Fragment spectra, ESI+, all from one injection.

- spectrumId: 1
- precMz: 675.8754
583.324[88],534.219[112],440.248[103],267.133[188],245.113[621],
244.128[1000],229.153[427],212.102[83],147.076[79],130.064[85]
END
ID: Low-mass fragments fit 147.076 C5H11N2O3+, 130.064 C9H8N+. Retention time: 5.6 min.

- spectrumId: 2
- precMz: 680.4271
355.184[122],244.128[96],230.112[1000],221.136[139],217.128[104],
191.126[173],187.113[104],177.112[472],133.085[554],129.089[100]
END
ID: Not annotated. Retention time: 6.9 min.

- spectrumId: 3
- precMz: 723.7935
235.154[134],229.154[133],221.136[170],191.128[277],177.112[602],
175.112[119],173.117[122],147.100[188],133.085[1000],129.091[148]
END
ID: Low-mass fragments fit 173.117 C9H17O3+, 129.091 C7H13O2+. Retention time: 7.0 min.

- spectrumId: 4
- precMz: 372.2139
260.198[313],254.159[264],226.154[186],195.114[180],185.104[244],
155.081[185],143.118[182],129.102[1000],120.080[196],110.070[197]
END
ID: Low-mass fragments fit 155.081 C7H11N2O2+, 143.118 C7H15N2O+, 129.102 C6H13N2O+, 120.080 C8H10N+. Retention time: 4.0 min.

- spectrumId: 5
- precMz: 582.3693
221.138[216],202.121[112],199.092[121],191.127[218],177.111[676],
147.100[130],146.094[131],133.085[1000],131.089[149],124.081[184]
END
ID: No confident match or formula. Retention time: 6.8 min.

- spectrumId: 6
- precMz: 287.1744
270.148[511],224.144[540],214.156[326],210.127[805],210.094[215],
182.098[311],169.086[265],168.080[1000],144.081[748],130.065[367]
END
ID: [M+H]+ of C17H22N2O2; a weak lead is CCCCCC1NC(C(=O)O)Cc2c1[nH]c1ccccc21 or something close to it. Retention time: 5.6 min.
Peaks: m/z 130.065 C9H8N+; m/z 144.081 C10H10N+; m/z 168.080 C12H10N+; m/z 210.127 C15H16N+ loss of C2H7NO2; m/z 270.148 C17H20NO2+ loss of NH3
Ranked candidates for C17H22N2O2 [M+H]+: CCCCCC1NC(C(=O)O)Cc2c1[nH]c1ccccc21, p=0.39; none of these, p=0.61

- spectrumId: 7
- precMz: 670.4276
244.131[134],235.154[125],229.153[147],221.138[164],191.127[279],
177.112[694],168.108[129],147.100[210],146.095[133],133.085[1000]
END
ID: Unknown. Retention time: 6.7 min.

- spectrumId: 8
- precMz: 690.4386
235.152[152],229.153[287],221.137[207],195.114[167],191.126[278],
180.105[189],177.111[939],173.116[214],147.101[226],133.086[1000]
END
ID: Low-mass fragments fit 133.086 C6H13O3+. Retention time: 6.7 min.

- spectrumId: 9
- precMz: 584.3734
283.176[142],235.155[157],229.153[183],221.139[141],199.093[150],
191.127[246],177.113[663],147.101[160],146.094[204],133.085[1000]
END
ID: Low-mass fragments fit 147.101 C7H15O3+. Retention time: 6.7 min.

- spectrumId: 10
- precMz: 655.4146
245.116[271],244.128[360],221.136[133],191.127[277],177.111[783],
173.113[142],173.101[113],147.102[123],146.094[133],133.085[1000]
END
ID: Low-mass fragments fit 147.102 C7H15O3+. Retention time: 6.8 min.

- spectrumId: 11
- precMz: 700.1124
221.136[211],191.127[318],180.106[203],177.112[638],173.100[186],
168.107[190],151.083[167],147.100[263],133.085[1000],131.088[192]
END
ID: Unassigned. Retention time: 7.0 min.

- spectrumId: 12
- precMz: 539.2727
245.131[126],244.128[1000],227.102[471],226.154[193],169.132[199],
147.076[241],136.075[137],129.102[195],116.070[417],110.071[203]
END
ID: Low-mass fragments fit 147.076 C5H11N2O3+, 136.075 C8H10NO+, 129.102 C6H13N2O+, 116.070 C5H10NO2+, 110.071 C5H8N3+. Retention time: 4.1 min.

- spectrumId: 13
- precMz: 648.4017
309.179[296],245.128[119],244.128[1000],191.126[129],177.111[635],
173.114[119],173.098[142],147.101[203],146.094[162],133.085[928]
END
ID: Low-mass fragments fit 133.085 C6H13O3+. Retention time: 6.8 min.

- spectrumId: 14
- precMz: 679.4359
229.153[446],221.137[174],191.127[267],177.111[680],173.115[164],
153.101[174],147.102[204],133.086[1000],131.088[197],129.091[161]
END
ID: Low-mass fragments fit 133.086 C6H13O3+, 129.091 C7H13O2+. Retention time: 7.0 min.

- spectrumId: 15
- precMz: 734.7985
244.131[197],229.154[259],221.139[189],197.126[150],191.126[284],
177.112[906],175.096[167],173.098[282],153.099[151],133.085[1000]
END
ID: Low-mass fragments fit 133.085 C6H13O3+. Retention time: 6.7 min.

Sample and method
Organism: Cutibacterium acnes
Instrument: maXis
Preparation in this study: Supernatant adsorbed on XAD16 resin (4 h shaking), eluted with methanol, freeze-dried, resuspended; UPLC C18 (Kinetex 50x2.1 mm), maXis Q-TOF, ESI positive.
Setting: anaerobic culture
Strain: KPA171202
Medium: BHI liquid medium
Treatment: monoculture
Method: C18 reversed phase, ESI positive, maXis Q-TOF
Material: culture supernatant XAD16 extract
Dataset: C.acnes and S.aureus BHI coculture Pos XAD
